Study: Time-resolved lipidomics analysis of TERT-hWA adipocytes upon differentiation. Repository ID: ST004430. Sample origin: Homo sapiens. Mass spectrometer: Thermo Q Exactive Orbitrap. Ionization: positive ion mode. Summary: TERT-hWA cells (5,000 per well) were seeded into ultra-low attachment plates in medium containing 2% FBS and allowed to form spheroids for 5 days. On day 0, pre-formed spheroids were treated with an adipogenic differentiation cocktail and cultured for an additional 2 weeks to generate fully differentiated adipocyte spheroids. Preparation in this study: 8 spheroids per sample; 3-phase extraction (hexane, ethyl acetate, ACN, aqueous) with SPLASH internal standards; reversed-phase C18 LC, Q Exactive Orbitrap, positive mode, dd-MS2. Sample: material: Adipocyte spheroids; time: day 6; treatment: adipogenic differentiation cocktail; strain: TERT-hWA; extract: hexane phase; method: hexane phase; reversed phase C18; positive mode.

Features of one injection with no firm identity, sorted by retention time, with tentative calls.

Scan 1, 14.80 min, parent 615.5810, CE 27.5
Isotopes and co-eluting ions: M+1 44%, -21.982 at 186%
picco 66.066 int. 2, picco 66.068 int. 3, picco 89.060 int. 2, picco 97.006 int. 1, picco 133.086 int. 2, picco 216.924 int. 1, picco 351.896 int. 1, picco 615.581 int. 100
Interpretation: The ion is C38H76N2NaO2+. Another ion of the same compound would help confirm this.

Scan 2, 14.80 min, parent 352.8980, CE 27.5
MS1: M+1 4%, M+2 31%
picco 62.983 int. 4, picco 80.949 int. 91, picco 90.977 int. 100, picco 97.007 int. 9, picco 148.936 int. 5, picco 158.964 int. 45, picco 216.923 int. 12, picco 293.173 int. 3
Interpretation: Likely inorganic or metal-containing ion.

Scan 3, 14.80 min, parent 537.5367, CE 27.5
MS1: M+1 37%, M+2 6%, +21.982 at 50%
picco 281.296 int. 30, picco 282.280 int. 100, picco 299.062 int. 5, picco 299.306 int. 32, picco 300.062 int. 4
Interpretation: [M+H]+ of C34H68N2O2; probably N-[2-(hexadecanoylamino)ethyl]hexadecanamide, CCCCCCCCCCCCCCCC(=O)NCCNC(=O)CCCCCCCCCCCCCCC or a near isomer. Class: Fatty Acyls.
Candidates for C34H68N2O2 [M+H]+, with the chance of each: 0.73 N-[2-(hexadecanoylamino)ethyl]hexadecanamide, CCCCCCCCCCCCCCCC(=O)NCCNC(=O)CCCCCCCCCCCCCCC | 0.04 2-hexyl-N-[2-(2-hexyldecanoylamino)ethyl]decanamide, CCCCCCCCC(CCCCCC)C(=O)NCCNC(=O)C(CCCCCC)CCCCCCCC | 0.23 something else
Peak assignments: 299.306 = C18H39N2O+ | 282.280 = C18H36NO+ | 281.296 = C18H37N2+

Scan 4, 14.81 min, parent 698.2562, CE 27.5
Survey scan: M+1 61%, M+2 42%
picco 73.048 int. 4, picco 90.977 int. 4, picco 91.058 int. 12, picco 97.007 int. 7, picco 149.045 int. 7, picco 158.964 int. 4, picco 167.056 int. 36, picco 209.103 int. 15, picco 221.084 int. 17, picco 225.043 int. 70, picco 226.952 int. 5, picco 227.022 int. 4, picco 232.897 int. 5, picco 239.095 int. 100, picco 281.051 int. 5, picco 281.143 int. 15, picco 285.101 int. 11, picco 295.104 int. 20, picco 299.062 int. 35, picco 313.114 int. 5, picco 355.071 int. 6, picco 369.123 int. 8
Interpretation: Likely siloxane background ion.

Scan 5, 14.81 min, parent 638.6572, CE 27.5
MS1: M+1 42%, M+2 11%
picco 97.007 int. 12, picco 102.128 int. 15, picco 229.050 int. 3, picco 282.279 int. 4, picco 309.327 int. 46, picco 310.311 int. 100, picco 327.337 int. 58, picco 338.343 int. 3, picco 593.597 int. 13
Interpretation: Small ions: 102.128 C6H16N+. Formula candidates: C40H84N3O2+ (66% of fragment height).

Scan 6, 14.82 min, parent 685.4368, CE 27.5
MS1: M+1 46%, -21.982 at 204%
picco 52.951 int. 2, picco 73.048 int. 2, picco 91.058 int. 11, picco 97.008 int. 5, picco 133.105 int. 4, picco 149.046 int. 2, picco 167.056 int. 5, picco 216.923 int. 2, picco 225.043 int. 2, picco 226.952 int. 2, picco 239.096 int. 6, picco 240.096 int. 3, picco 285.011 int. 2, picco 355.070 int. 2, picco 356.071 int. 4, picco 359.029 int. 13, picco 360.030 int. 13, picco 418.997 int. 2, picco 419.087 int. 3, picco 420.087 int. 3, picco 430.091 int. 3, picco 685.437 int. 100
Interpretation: The ion is C42H63NaO4P+. Another ion of the same compound would help confirm this.

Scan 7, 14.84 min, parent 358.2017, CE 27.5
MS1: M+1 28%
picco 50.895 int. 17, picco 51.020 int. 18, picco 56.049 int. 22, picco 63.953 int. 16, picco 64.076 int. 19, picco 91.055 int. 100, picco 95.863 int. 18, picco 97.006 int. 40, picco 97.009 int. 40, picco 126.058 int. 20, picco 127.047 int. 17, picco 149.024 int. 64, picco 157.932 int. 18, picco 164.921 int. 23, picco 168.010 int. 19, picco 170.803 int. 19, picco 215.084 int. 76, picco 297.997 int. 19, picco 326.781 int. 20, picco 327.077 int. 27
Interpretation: Tentative composition C21H28NO4+. A better scan would help confirm this. Much of the strong signal is not assigned to this ion.

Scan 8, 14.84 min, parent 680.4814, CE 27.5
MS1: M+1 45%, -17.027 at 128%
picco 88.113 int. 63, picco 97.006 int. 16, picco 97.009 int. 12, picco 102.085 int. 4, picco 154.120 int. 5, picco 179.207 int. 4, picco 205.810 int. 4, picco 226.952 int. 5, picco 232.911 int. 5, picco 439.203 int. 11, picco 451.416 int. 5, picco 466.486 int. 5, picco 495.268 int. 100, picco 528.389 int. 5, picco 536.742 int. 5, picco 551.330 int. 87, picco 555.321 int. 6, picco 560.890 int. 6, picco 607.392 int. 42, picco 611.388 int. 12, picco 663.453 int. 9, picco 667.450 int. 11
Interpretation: Tentative composition C42H67NO4P+. Class: Organic phosphoric acids and derivatives.
Peak assignments: 607.392 = C38H56O4P+ (loss of C4H11N) | 551.330 = C34H48O4P+ | 495.268 = C30H40O4P+ | 97.006 = CH6O3P+

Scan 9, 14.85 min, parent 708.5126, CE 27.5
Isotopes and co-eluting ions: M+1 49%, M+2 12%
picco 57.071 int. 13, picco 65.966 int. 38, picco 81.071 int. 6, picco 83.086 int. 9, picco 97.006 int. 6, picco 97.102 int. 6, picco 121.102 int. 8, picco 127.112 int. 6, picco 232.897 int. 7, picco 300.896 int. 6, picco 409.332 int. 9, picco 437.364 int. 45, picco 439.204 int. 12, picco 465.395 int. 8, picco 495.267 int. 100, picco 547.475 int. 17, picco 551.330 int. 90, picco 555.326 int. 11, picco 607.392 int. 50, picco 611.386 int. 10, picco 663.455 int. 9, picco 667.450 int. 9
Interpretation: Small ions: 127.112 C8H15O+, 121.102 C9H13+, 97.102 C7H13+, 83.086 C6H11+, 81.071 C6H9+. Formula candidates: C44H71NO4P+ (71% of fragment height).

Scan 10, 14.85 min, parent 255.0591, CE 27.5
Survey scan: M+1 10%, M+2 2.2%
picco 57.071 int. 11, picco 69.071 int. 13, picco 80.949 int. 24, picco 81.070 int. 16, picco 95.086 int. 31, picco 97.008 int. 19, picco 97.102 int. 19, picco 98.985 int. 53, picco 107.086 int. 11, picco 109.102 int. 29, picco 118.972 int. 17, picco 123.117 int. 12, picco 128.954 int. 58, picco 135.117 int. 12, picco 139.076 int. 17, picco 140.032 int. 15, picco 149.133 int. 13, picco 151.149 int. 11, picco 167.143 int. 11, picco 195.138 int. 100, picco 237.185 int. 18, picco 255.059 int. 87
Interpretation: Unassigned.

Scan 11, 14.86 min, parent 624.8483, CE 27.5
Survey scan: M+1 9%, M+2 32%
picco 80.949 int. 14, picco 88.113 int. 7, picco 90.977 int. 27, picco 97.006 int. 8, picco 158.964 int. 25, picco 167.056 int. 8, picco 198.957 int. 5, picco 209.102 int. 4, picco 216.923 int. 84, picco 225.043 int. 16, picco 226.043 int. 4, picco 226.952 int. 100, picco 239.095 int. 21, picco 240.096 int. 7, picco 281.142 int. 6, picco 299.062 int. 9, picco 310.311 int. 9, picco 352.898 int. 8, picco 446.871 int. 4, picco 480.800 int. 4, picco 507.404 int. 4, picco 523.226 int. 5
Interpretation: Likely inorganic or metal-containing ion.

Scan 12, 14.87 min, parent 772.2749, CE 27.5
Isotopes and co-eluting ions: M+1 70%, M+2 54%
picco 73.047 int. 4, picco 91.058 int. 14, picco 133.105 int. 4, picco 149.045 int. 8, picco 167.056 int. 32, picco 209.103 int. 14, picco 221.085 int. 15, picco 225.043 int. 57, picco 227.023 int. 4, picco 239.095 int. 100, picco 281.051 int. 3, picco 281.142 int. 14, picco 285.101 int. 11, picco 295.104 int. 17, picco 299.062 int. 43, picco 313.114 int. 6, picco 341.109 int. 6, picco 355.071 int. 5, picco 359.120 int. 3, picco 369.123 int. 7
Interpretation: Likely siloxane background ion.

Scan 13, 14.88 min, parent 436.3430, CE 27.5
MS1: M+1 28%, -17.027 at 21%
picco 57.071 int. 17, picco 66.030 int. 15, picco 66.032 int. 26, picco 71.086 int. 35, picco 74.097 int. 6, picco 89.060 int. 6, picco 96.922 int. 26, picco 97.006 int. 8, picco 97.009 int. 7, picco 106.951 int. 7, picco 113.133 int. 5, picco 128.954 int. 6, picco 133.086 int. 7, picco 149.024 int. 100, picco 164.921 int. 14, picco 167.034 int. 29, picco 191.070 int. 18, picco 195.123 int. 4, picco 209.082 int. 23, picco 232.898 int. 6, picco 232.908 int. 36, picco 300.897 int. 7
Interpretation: [M+NH4]+ of C26H42O4; a weak lead is Diisononyl phthalate, CC(C)CCCCCCOC(=O)c1ccccc1C(=O)OCCCCCCC(C)C or something close to it. Class: Benzene and substituted derivatives.
Candidates for C26H42O4 [M+NH4]+, with the chance of each: 0.26 Diisononyl phthalate, CC(C)CCCCCCOC(=O)c1ccccc1C(=O)OCCCCCCC(C)C | 0.03 3-O-pentadecyl 1-O-propyl benzene-1,3-dicarboxylate, CCCCCCCCCCCCCCCOC(=O)c1cccc(C(=O)OCCC)c1 | 0.03 Dinonyl phthalate, CCCCCCCCCOC(=O)c1ccccc1C(=O)OCCCCCCCCC | 0.03 Octyl decyl phthalate, CCCCCCCCCCOC(=O)c1ccccc1C(=O)OCCCCCCCC | 0.65 something else
Peak assignments: 209.082 = C11H13O4+ | 191.070 = C11H11O3+ | 167.034 = C8H7O4+ | 149.024 = C8H5O3+ | 113.133 = C8H17+ | 71.086 = C5H11+ | 57.071 = C4H9+

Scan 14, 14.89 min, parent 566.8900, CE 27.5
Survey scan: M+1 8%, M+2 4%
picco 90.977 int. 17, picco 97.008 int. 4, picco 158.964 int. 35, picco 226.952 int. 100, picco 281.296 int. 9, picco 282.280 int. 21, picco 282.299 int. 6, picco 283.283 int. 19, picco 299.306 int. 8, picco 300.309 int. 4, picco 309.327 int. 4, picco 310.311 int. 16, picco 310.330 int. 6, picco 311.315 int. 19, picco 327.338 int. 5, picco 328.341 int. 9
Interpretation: Reads as salt cluster ion (C8O8F12Na5+).

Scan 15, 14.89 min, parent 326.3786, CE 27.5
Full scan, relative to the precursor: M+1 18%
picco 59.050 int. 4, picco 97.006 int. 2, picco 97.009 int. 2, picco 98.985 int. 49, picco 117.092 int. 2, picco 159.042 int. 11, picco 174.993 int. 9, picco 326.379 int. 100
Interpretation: Tentative composition C22H48N+.
